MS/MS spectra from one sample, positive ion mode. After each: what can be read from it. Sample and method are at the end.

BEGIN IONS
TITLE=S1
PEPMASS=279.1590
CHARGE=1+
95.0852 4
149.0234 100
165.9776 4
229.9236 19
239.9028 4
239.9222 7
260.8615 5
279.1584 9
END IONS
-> Tentatively Dibutyl phthalate, CCCCOC(=O)c1ccccc1C(=O)OCCCC or a related isomer (C16H22O4, [M+H]+). Elutes at 3.6 min.
Possible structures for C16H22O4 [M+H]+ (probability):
Dibutyl phthalate, CCCCOC(=O)c1ccccc1C(=O)OCCCC: 0.67
not listed: 0.33

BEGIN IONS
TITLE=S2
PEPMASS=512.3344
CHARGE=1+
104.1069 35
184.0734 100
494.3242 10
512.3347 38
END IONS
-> Fragments: 184.0734 C5H15NO4P+, 104.1069 C5H14NO+. Tentatively the lipid LPC 16:0;O (C24H50NO8P, [M+H]+). Elutes at 3.6 min.

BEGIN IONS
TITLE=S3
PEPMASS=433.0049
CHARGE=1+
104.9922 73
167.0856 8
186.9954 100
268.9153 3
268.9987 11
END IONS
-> Probably not a sample metabolite as such: salt cluster ion, C10H15O10Na6+. Elutes at 2.7 min.

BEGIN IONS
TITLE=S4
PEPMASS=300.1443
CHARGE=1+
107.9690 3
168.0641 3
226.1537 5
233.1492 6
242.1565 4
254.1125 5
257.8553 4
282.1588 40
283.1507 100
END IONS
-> Tentative composition C14H22NO6+. This scan alone may not settle the call. Much of the strong signal is not assigned to this ion. Elutes at 4.1 min.

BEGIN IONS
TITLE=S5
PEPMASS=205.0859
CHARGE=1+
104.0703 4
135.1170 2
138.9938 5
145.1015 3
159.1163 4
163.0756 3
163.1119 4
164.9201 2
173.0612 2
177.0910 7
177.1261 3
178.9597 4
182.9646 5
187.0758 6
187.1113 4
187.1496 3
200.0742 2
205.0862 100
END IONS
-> Fragment formulas: 187.0758 C12H11O2+, 177.0910 C11H13O2+, 163.0756 C10H11O2+. Tentative composition C12H13O3+. Elutes at 3.6 min.

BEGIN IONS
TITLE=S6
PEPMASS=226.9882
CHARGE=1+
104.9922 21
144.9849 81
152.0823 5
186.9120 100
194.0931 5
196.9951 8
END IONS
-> Probably not a sample metabolite as such: salt cluster ion, C4H7O5Na4+. This scan alone may not settle the call. Elutes at 2.7 min.

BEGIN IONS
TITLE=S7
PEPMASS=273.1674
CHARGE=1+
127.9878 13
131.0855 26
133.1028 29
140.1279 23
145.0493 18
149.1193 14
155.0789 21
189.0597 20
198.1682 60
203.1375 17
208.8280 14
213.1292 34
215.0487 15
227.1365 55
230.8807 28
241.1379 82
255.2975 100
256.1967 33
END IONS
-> Fragments with one fitting formula: 131.0855 C10H11+. Elutes at 2.8 min.

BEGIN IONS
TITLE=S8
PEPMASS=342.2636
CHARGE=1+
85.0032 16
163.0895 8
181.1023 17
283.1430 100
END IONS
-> Tentative composition C19H36NO4+. This scan alone may not settle the call. Much of the strong signal is not assigned to this ion. Elutes at 3.8 min.

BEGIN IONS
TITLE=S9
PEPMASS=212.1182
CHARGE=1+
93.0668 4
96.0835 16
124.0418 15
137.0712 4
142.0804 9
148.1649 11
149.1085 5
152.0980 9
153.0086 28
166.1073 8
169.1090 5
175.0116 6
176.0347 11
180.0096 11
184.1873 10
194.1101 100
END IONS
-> Tentative composition C13H14N3+. This scan alone may not settle the call. Much of the strong signal is not assigned to this ion. Elutes at 3.0 min.

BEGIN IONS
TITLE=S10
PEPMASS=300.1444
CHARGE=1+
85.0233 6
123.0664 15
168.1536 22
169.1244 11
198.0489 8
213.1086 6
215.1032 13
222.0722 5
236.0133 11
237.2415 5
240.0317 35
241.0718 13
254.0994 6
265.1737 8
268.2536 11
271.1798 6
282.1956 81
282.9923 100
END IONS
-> Neutral losses: C3H9N to 241.0718. Fragments with one fitting formula: 123.0664 C5H7N4+. Elutes at 3.4 min.

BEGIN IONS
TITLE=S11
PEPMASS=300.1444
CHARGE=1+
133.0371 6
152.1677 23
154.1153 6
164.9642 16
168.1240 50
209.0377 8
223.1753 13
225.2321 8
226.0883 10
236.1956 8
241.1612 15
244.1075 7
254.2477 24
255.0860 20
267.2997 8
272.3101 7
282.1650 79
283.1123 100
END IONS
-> Neutral losses: C2H7N to 255.0860. Fragments with one fitting formula: 168.1240 C7H14N5+. Elutes at 3.7 min.

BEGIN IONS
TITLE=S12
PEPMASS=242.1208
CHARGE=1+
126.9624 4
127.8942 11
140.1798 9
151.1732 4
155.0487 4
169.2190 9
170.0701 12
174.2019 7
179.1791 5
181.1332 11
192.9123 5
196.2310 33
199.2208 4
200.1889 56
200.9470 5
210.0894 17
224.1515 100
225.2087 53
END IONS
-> Tentative composition C12H20NO2S+. This scan alone may not settle the call. Much of the strong signal is not assigned to this ion. Elutes at 3.4 min.

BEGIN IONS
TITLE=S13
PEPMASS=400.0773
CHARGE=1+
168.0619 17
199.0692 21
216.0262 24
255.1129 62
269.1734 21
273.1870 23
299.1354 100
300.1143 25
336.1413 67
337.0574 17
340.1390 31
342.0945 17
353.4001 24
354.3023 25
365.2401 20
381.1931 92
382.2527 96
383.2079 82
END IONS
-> The ion is C16H16F2N3O5S+. This scan alone may not settle the call. Much of the strong signal is not assigned to this ion. Elutes at 2.9 min.

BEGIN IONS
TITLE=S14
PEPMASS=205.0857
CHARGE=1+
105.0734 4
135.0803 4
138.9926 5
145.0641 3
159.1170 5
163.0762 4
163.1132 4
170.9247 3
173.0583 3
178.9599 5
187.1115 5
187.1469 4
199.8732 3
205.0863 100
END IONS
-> Tentative composition C12H13O3+. Elutes at 4.0 min.

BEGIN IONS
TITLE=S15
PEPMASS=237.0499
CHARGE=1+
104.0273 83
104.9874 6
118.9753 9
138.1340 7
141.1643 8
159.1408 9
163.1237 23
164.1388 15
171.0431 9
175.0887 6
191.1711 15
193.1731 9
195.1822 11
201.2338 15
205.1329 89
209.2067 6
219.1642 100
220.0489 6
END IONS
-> Unknown. Elutes at 2.6 min.

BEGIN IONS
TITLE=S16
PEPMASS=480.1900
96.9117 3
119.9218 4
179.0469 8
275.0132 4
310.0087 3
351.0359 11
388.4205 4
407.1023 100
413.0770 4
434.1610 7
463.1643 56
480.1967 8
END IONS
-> Tentative formulas, best first: C29H26N3O4+ (score 0.61, explains 56%). If C29H26N3O4+: fragments: 463.1643 C29H23N2O4+, 407.1023 C25H15N2O4+. Neutral losses: NH3 to 463.1643. Elutes at 4.5 min.

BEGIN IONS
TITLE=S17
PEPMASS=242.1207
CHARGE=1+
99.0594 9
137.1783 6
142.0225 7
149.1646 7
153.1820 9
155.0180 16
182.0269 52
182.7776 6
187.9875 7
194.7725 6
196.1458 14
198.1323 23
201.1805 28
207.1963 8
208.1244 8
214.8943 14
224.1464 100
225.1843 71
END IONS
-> Tentative composition C12H20NO2S+. This scan alone may not settle the call. Much of the strong signal is not assigned to this ion. Elutes at 3.8 min.

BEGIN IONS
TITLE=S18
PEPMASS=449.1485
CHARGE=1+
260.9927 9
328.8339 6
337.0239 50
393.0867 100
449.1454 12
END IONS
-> Tentative formulas, best first: C20H25N4O6S+ (score 0.49, explains 90%). Neutral losses: C4H8 to 393.0867. Elutes at 3.0 min.

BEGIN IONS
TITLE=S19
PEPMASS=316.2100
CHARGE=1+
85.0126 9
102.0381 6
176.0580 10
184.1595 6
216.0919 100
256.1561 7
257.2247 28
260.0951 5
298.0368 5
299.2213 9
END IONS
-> Tentative composition C16H30NO5+. This scan alone may not settle the call. Much of the strong signal is not assigned to this ion. Elutes at 3.2 min.

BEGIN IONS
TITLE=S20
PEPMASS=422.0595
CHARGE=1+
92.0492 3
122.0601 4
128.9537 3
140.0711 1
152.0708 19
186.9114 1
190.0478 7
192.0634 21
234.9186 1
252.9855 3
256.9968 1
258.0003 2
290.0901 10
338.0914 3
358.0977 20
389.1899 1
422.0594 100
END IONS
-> [M+Na]+ of C16H15F2N3O5S; best candidate, uncertain: COc1ccnc(CS(=O)(=O)c2nc3ccc(OC(F)F)cc3[nH]2)c1OC. This ion alone may not settle the call. Elutes at 2.6 min.

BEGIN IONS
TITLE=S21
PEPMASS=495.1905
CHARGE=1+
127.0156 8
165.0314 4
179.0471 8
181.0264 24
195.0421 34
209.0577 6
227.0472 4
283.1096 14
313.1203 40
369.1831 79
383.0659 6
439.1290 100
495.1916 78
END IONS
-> Tentative formulas, best first: C21H37O9P2+ (score 0.76, explains 100%). Top candidate: [M+H]+ of C21H36O9P2. If C21H37O9P2+: fragments: 439.1290 C17H29O9P2+, 369.1831 C19H30O5P+, 313.1203 C15H22O5P+. Neutral losses: C4H8 to 439.1290. Elutes at 4.4 min.

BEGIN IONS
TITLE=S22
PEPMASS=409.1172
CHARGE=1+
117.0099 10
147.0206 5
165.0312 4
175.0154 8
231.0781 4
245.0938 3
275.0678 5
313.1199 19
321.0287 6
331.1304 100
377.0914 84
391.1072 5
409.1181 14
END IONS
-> Reads as metal adduct ion. Elutes at 4.3 min.

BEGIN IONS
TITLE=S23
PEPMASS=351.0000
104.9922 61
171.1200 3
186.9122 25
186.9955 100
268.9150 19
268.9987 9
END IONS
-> Probably not a sample metabolite as such: salt cluster ion, C8H12O8Na5+. Elutes at 2.7 min.

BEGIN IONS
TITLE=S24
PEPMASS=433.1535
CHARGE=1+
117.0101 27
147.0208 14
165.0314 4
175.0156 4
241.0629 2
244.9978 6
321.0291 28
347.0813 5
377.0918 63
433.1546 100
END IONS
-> Fragment formulas: 377.0918 C15H23O7P2+, 321.0291 C11H15O7P2+, 147.0208 C5H8O3P+. Tentative composition C19H31O7P2+. Elutes at 4.3 min.
Possible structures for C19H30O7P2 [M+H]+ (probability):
CC(C)(C)c1ccc(OP2(=O)OCC3(COP(=O)(O)C3)CO2)c(C(C)(C)C)c1 (in silico): 0.16
not listed: 0.84

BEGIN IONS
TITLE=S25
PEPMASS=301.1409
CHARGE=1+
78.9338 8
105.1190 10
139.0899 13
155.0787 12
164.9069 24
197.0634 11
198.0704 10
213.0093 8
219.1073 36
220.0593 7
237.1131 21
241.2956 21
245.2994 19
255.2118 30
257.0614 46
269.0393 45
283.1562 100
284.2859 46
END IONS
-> Tentative composition C16H22NaO4+. This ion alone may not settle the call. Much of the strong signal is not assigned to this ion. Elutes at 2.6 min.

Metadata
Organism or sample type: Homo sapiens
Mass spectrometer: LTQ Velos ETD
Method: LC-MS/MS lipidomics, positive mode
Clinical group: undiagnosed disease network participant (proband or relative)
Material: blood plasma
Data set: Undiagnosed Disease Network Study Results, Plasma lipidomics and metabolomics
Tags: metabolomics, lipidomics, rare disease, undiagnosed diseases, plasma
